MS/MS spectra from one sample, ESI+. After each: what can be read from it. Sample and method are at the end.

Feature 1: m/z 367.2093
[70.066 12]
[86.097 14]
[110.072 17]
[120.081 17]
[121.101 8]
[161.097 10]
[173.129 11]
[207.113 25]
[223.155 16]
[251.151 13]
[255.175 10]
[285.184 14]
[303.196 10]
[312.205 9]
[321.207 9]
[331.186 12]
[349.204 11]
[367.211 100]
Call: Low-mass fragments fit 173.129 C8H17N2O2+, 120.081 C8H10N+, 86.097 C5H12N+. Commonly read as 120.081 (phenylalanine immonium), 86.097 (leucine or isoleucine immonium), though other structures fit. Observed at 179 s.

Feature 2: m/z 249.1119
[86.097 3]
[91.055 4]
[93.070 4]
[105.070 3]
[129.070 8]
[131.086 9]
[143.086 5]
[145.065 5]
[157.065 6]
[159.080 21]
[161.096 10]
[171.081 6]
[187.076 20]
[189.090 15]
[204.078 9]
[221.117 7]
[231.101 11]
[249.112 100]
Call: Losses from the precursor: H2O to 231.101, CO to 221.117, C2H4O2 to 189.090. Low-mass fragments fit 143.086 C11H11+, 131.086 C10H11+, 129.070 C10H9+, 105.070 C8H9+, 93.070 C7H9+, 91.055 C7H7+, 86.097 C5H12N+. Commonly read as 91.055 (benzyl or tropylium), 86.097 (leucine or isoleucine immonium), though other structures fit. Observed at 180 s.

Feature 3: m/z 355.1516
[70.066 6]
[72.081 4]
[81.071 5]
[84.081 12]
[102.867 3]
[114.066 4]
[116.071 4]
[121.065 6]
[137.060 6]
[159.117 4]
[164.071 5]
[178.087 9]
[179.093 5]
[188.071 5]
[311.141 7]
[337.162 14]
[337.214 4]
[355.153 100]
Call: Low-mass fragments fit 159.117 C12H15+, 114.066 C4H8N3O+, 84.081 C5H10N+, 81.071 C6H9+, 72.081 C4H10N+. Commonly read as 84.081 (lysine or pipecolate immonium), though other structures fit. Observed at 178 s.

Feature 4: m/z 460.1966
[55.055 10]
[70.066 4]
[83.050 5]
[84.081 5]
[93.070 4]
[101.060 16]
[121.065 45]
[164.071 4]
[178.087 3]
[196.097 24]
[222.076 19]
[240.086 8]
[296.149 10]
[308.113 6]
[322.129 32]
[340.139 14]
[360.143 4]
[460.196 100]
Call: Formula candidates: C24H30NO8+ (87% of fragment height). Under C24H30NO8+: fragments: 340.139 C16H22NO7+, 322.129 C16H20NO6+, 308.113 C15H18NO6+, 296.149 C15H22NO5+, 222.076 C11H12NO4+, 196.097 C10H14NO3+, 178.087 C10H12NO2+, 164.071 C9H10NO2+, 121.065 C8H9O+, 101.060 C5H9O2+, 93.070 C7H9+, 83.050 C5H7O+, 55.055 C4H7+. Observed at 174 s.

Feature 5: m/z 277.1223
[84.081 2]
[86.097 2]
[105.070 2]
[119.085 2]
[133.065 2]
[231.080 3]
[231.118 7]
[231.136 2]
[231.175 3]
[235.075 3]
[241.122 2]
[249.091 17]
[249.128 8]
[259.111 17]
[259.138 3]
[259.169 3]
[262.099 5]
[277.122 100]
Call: Losses from the precursor: H2O to 259.111, CO to 249.128, C2H4 to 249.091, CH2O2 to 231.118. Low-mass fragments fit 119.085 C9H11+, 105.070 C8H9+, 86.097 C5H12N+, 84.081 C5H10N+. Formula candidates: C11H21N2O4S+ (76% of fragment height). Observed at 181 s.

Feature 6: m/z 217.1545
[55.055 12] = C4H7+ (C6H14N2O3 lost)
[60.045 42] = C2H6NO+ (C8H15NO2 lost)
[61.040 10]
[71.086 35] = C5H11+ (C5H10N2O3 lost)
[74.061 21] = C3H8NO+ (C7H13NO2 lost)
[79.055 9] = C6H7+ (C4H14N2O3 lost)
[85.040 61] = C3H5N2O+ (C7H16O2 lost)
[87.056 34] = C3H7N2O+ (C7H14O2 lost)
[99.081 24] = C6H11O+ (C4H10N2O2 lost)
[103.050 10] = C3H7N2O2+ (C7H14O lost)
[107.086 13] = C8H11+ (C2H10N2O3 lost)
[114.128 42] = C7H16N+ (C3H5NO3 lost)
[125.096 18] = C8H13O+ (C2H8N2O2 lost)
[142.123 70] = C8H16NO+ (C2H5NO2 lost)
[157.122 25] = C9H17O2+ (CH4N2O lost)
[168.102 9] = C9H14NO2+ (CH7NO lost)
[185.129 11] = C9H17N2O2+ (CH4O lost)
[217.155 100] = C10H21N2O3+ precursor
Call: Ion C10H21N2O3+, likely [M+H]+ of C10H20N2O3; structure open. Observed at 178 s.

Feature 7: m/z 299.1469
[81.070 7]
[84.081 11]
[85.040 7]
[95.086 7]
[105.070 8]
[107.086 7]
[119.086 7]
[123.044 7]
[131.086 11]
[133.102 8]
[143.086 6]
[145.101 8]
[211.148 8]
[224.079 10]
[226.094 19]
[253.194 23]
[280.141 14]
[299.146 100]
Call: Low-mass fragments fit 145.101 C11H13+, 143.086 C11H11+, 133.102 C10H13+, 131.086 C10H11+, 119.086 C9H11+, 107.086 C8H11+, 105.070 C8H9+, 95.086 C7H11+, 85.040 C3H5N2O+, 84.081 C5H10N+, 81.070 C6H9+. Commonly read as 84.081 (lysine or pipecolate immonium), though other structures fit. Observed at 178 s.

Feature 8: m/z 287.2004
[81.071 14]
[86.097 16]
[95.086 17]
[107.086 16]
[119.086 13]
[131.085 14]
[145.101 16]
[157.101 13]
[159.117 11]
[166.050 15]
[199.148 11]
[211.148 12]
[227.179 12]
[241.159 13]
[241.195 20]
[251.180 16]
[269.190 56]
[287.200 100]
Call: Losses from the precursor: H2O to 269.190, 2 H2O to 251.180, CH2O2 to 241.195, C2H6O to 241.159. Low-mass fragments fit 159.117 C12H15+, 157.101 C12H13+, 145.101 C11H13+, 131.085 C10H11+, 119.086 C9H11+, 107.086 C8H11+, 95.086 C7H11+, 86.097 C5H12N+, 81.071 C6H9+. Commonly read as 86.097 (leucine or isoleucine immonium), though other structures fit. Observed at 181 s.

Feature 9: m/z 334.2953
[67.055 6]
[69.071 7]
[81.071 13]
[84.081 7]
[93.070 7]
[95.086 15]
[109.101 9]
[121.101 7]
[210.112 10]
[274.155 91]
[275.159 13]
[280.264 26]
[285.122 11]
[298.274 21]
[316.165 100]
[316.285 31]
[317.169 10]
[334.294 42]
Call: Best ion formula, uncertain: C18H40NO4+. The call may need more than this one scan. Observed at 180 s.

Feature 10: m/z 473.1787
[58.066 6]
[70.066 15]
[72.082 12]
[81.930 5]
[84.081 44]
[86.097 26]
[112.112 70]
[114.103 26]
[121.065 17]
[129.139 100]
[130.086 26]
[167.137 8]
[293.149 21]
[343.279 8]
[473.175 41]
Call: Low-mass fragments fit 130.086 C6H12NO2+, 129.139 C7H17N2+, 121.065 C8H9O+, 114.103 C5H12N3+, 112.112 C7H14N+, 86.097 C5H12N+, 84.081 C5H10N+. Commonly read as 86.097 (leucine or isoleucine immonium), 84.081 (lysine or pipecolate immonium), though other structures fit. Observed at 179 s.

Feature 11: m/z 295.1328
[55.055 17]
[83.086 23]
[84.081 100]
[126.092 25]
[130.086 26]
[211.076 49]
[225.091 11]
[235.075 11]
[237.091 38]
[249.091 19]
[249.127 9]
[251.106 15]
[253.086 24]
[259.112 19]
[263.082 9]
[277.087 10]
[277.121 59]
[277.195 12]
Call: Likely metal adduct ion. Observed at 181 s.

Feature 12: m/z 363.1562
[81.070 30] = C6H9+
[95.086 29] = C7H11+
[105.070 16] = C8H9+
[119.086 28] = C9H11+
[121.065 35] = C8H9O+
[133.101 20] = C10H13+
[135.081 22] = C9H11O+
[137.060 27] = C8H9O2+
[147.116 22] = C11H15+
[152.071 49] = C8H10NO2+
[166.086 48] = C9H12NO2+ (C9H11NO4 lost)
[187.112 22] = C13H15O+ (C5H8N2O5 lost)
[194.081 100] = C10H12NO3+ (C8H11NO3 lost)
[281.190 41]
[299.200 62]
[309.186 17]
[327.196 40]
[345.205 42]
Call: Best ion formula, uncertain: C18H23N2O6+. A better scan would help confirm this. Observed at 175 s.

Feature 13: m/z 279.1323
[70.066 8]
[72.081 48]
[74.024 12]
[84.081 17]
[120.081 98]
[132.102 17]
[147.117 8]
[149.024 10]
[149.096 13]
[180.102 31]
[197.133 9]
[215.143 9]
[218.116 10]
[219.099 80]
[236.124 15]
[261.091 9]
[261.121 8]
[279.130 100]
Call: Low-mass fragments fit 149.096 C10H13O+, 147.117 C11H15+, 132.102 C6H14NO2+, 120.081 C8H10N+, 84.081 C5H10N+, 74.024 C2H4NO2+, 72.081 C4H10N+. Commonly read as 120.081 (phenylalanine immonium), 84.081 (lysine or pipecolate immonium), though other structures fit. Observed at 176 s.

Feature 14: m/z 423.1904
[63.969 4]
[70.066 7] = C4H8N+
[84.081 12] = C5H10N+
[86.097 14] = C5H12N+
[110.072 4]
[120.081 5] = C8H10N+
[121.065 50] = C8H9O+
[161.927 5]
[178.085 6]
[179.094 6] = C10H13NO2+•
[260.059 7]
[269.019 5]
[286.038 9]
[304.050 11]
[423.192 100] = C22H28N2NaO5+ precursor
Call: Best ion formula, uncertain: C22H28N2NaO5+. This ion alone may not settle the call. Observed at 181 s.

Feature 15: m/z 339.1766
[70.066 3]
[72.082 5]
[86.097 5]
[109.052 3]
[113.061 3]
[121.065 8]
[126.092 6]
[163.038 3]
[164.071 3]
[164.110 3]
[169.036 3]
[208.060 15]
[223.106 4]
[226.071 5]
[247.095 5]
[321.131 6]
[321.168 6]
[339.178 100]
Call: Losses from the precursor: H2O to 321.168. Low-mass fragments fit 126.092 C7H12NO+, 121.065 C8H9O+, 86.097 C5H12N+, 70.066 C4H8N+. Commonly read as 86.097 (leucine or isoleucine immonium), 70.066 (proline immonium), though other structures fit. Observed at 177 s.

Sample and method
Species: Rattus norvegicus
Instrument: Q Exactive
This injection: method: C18 reverse phase, positive mode, Q Exactive; treatment: prebiotic diet (GOS and polydextrose); extract: methanol-water methanol-water (1:1); material: feces; time: time point 2; latitude and longitude as deposited: 42.06 N, 87.67 W; strain: Sprague Dawley
Dataset: ONR Primary - Stool and Plasma
Tags: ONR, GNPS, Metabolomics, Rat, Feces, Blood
